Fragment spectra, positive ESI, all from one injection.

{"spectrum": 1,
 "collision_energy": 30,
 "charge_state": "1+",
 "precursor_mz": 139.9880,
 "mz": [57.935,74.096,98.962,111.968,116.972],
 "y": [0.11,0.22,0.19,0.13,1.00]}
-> Likely inorganic or metal-containing ion. RT = 20.6 min

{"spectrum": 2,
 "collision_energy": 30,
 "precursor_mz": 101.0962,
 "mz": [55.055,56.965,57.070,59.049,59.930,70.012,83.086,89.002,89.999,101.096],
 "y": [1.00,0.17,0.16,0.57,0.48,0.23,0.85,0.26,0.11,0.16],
 "label": ["C4H7+ (C2H6O lost)","","C4H9+ (C2H4O lost)","C3H7O+ (C3H6 lost)","","","C6H11+ (H2O lost)","","","C6H13O+ (precursor)"]}
-> C6H13O+; most likely C6H12O as [M+H]+. No structure assigned. The spectrum may be mixed. RT = 20.6 min.
Structure candidates for C6H12O [M+H]+, most likely first: 34% Methyl isobutyl ketone, CC(=O)CC(C)C | 3% 3-Hexen-1-ol, CCC=CCCO | 3% Ethyl isopropyl ketone, CCC(=O)C(C)C | 60% something else

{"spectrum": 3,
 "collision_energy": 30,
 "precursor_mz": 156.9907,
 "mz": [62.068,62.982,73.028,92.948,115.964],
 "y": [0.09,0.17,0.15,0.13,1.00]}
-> Likely inorganic or metal-containing ion. RT = 20.6 min

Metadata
Instrument: Thermo Q Exactive Orbitrap
Study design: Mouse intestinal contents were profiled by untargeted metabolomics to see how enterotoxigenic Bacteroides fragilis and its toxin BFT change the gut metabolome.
This injection: run type: pooled QC; chromatography: Reversed phase; Thermo Hypersil GOLD aQ (100 x 2.1mm,1.9um); material: Feces
Project: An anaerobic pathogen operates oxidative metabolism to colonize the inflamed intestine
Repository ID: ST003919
